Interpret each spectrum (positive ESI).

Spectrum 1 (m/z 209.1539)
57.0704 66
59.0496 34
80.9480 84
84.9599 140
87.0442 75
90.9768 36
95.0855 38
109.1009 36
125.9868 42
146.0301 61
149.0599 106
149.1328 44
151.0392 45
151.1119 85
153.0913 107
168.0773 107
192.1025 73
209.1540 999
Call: Ion formula C13H21O2+; adduct and structure open. This scan alone may not settle the call. Retention 225 s.

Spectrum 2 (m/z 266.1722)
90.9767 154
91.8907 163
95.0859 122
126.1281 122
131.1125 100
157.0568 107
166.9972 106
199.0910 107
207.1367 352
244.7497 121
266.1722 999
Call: Tentative composition C13H25NNaO3+. Another ion of the same compound would help confirm this. Retention 230 s.

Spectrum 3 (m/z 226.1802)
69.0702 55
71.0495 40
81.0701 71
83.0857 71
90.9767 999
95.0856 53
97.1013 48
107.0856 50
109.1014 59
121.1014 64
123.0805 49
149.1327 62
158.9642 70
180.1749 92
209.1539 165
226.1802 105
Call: Tentative composition C13H24NO2+. Much of the strong signal is not assigned to this ion. Retention 230 s.

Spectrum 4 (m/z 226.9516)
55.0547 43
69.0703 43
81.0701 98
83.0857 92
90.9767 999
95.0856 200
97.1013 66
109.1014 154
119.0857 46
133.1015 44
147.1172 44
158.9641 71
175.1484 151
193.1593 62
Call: Probably not a sample metabolite as such: salt cluster ion, C3HO4F3Na3+. Retention 243 s.

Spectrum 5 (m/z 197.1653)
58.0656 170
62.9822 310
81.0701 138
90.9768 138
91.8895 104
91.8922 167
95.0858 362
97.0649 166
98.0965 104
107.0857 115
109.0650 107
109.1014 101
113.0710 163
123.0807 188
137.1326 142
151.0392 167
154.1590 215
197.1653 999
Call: Tentative composition C11H21N2O+. This spectrum alone may not be enough to confirm it. Retention 228 s.
Peak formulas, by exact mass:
  58.0656 = C3H8N+
  81.0701 = C6H9+
  95.0858 = C7H11+
  97.0649 = C6H9O+
  98.0965 = C6H12N+ (loss of C5H9NO)
  107.0857 = C8H11+ (loss of C3H10N2O)
  109.0650 = C7H9O+ (loss of C4H12N2)
  109.1014 = C8H13+ (loss of C3H8N2O)
  113.0710 = C5H9N2O+ (loss of C6H12)
  123.0807 = C8H11O+ (loss of C3H10N2)
  137.1326 = C10H17+ (loss of CH4N2O)
  154.1590 = C10H20N+ (loss of HNCO)
  197.1653 = C11H21N2O+ (precursor)
Candidates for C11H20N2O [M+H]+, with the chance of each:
  (1,7,7-trimethyl-2-bicyclo[2.2.1]heptanyl)urea, CC1(C)C2CCC1(C)C(NC(N)=O)C2 0.12
  (1,3,3-trimethyl-2-bicyclo[2.2.1]heptanyl)urea, CC12CCC(C1)C(C)(C)C2NC(N)=O 0.12
  not listed 0.76

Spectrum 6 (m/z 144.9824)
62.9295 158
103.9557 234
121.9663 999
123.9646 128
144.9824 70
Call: Reads as inorganic or metal-containing ion. Retention 245 s.

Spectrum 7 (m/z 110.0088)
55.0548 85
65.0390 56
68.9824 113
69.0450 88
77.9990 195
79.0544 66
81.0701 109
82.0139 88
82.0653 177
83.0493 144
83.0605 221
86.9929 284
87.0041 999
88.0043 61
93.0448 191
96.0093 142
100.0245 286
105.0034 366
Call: Probably not a sample metabolite as such: magnesium adduct ion, MgC3H4NO2+. Retention 222 s.

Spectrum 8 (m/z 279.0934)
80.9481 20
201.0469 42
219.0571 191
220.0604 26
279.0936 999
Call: Tentative composition C18H16OP+. Retention 252 s.

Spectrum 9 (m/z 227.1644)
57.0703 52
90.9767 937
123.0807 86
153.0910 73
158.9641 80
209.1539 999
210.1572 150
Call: Ion C13H23O3+, likely [M+H]+ of C13H22O3; structure open. Much of the strong signal is not assigned to this ion. Retention 225 s.

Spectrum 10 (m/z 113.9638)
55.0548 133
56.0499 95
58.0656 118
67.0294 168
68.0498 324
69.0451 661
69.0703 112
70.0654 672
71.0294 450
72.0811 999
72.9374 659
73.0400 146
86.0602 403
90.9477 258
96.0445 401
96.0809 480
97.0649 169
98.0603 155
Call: Probably not a sample metabolite as such: iron adduct ion, FeC2H4NO+. This scan alone may not settle the call. Retention 239 s.

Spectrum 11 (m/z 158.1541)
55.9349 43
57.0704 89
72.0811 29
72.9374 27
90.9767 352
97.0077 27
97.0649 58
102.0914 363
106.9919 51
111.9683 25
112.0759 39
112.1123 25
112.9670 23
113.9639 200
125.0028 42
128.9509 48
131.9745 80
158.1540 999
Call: Ion C9H20NO+, likely [M+H]+ of C9H19NO; structure open. Retention 256 s.

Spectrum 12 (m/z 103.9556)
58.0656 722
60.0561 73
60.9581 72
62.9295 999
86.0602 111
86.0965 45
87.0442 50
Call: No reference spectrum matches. Formula: undetermined. Retention 248 s.

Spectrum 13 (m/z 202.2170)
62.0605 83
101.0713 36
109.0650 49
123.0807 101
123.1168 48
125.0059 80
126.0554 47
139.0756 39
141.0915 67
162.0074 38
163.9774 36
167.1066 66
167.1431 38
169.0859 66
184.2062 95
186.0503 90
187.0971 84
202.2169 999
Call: Tentative composition C12H28NO+. This scan alone may not settle the call. Retention 228 s.

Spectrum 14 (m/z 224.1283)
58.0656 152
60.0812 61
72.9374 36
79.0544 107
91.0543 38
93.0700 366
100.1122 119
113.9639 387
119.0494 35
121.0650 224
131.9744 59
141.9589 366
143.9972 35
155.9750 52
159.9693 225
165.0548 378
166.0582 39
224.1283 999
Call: Ion formula C12H18NO3+; adduct and structure open. Retention 255 s.
Peak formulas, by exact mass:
  58.0656 = C3H8N+
  60.0812 = C3H10N+
  79.0544 = C6H7+
  91.0543 = C7H7+
  93.0700 = C7H9+
  100.1122 = C6H14N+
  119.0494 = C8H7O+
  121.0650 = C8H9O+
  165.0548 = C9H9O3+ (loss of C3H9N)
  224.1283 = C12H18NO3+ (precursor)

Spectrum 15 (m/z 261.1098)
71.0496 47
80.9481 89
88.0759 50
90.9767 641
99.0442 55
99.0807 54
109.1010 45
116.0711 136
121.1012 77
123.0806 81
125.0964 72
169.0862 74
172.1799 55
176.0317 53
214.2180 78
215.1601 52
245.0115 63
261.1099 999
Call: Ion formula C13H18NaO4+; adduct and structure open. Another ion of the same compound would help confirm this. Retention 234 s.

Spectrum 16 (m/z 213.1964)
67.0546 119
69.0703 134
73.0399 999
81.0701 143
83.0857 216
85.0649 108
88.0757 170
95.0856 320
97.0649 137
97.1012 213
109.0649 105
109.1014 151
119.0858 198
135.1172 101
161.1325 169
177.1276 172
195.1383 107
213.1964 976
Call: Ion C12H25N2O+, likely [M+H]+ of C12H24N2O; structure open. Retention 226 s.
Peak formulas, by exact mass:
  67.0546 = C5H7+
  69.0703 = C5H9+
  73.0399 = C2H5N2O+
  81.0701 = C6H9+
  83.0857 = C6H11+
  85.0649 = C5H9O+
  88.0757 = C4H10NO+
  95.0856 = C7H11+
  97.0649 = C6H9O+
  97.1012 = C7H13+
  109.0649 = C7H9O+
  109.1014 = C8H13+
  135.1172 = C10H15+ (loss of C2H10N2O)
  213.1964 = C12H25N2O+ (precursor)
Candidates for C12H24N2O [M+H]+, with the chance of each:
  C=CCCCCCCCCCNC(N)=O (in silico) 0.20
  not listed 0.80

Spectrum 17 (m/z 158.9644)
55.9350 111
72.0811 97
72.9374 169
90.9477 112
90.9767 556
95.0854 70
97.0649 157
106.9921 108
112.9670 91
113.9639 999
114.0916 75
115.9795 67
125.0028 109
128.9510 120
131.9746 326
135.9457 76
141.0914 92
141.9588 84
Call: Reads as inorganic or metal-containing ion. Retention 229 s.

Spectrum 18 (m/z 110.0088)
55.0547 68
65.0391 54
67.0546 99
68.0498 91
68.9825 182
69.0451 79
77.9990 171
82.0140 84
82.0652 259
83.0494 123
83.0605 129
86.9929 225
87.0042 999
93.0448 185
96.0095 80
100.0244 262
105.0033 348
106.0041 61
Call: Probably not a sample metabolite as such: magnesium adduct ion, MgC3H4NO2+. Retention 243 s.

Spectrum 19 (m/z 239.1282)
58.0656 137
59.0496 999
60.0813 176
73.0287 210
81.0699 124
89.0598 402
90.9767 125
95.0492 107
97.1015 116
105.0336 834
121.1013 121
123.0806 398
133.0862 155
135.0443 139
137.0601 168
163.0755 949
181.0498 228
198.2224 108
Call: Ion C13H19O4+, likely [M+H]+ of C13H18O4; structure open. This scan alone may not settle the call. Retention 234 s.
Peak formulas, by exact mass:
  59.0496 = C3H7O+
  73.0287 = C3H5O2+
  81.0699 = C6H9+
  89.0598 = C4H9O2+
  95.0492 = C6H7O+
  97.1015 = C7H13+
  105.0336 = C7H5O+
  121.1013 = C9H13+
  123.0806 = C8H11O+
  133.0862 = C6H13O3+
  135.0443 = C8H7O2+
  137.0601 = C8H9O2+
  163.0755 = C10H11O2+ (loss of C3H8O2)
  181.0498 = C9H9O4+ (loss of C4H10)

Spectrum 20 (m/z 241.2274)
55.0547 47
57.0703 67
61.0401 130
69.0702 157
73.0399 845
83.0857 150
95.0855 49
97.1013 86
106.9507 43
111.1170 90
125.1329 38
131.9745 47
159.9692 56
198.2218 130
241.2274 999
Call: Ion C14H29N2O+, likely [M+H]+ of C14H28N2O; structure open. Retention 255 s.
Peak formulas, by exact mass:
  55.0547 = C4H7+
  57.0703 = C4H9+
  69.0702 = C5H9+
  73.0399 = C2H5N2O+
  83.0857 = C6H11+
  95.0855 = C7H11+
  97.1013 = C7H13+
  111.1170 = C8H15+
  125.1329 = C9H17+
  198.2218 = C13H28N+ (loss of HNCO)
  241.2274 = C14H29N2O+ (precursor)
Candidates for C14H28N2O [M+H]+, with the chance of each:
  4-undecylimidazolidin-2-one, CCCCCCCCCCCC1CNC(=O)N1 0.08
  5,5-dipentyl-1,3-diazinan-2-one, CCCCCC1(CCCCC)CNC(=O)NC1 0.07
  4,5,6-tri(propan-2-yl)-1,3-diazepan-2-one, CC(C)C1CNC(=O)NC(C(C)C)C1C(C)C 0.04
  CCCCCC1(CCCCC)CCNC(=O)N1 (in silico) 0.03
  not listed 0.78

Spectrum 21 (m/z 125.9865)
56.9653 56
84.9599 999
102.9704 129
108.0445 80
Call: Probably not a sample metabolite as such: calcium adduct ion, CaC3H4NO2+. Retention 221 s.

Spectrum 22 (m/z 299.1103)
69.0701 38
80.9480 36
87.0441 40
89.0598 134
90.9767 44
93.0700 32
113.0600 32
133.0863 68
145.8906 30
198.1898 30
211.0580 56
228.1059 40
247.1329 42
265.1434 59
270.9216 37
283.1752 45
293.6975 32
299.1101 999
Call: Tentative composition C12H20NaO7+. This scan alone may not settle the call. Retention 220 s.

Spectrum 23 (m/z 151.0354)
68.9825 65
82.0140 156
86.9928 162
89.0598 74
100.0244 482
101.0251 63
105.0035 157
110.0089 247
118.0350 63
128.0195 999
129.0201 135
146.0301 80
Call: Probably not a sample metabolite as such: magnesium adduct ion, MgC5H7N2O2+. Retention 231 s.

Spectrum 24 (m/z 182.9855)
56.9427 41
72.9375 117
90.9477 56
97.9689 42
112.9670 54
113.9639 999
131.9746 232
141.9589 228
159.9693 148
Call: Reads as inorganic or metal-containing ion. Retention 244 s.

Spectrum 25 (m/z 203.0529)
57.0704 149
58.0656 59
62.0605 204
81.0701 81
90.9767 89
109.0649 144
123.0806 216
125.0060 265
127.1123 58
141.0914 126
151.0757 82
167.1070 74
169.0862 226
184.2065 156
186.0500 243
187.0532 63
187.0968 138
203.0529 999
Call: Ion formula C12H11OS+; adduct and structure open. This scan alone may not settle the call. Retention 227 s.

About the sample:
MS platform: Q Exactive
Study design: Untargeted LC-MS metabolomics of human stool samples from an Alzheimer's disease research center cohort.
Sample metadata: run type: blank
Dataset: U19 Stanford ADRC Samples
Keywords: metabolomics, stool samples
Accession: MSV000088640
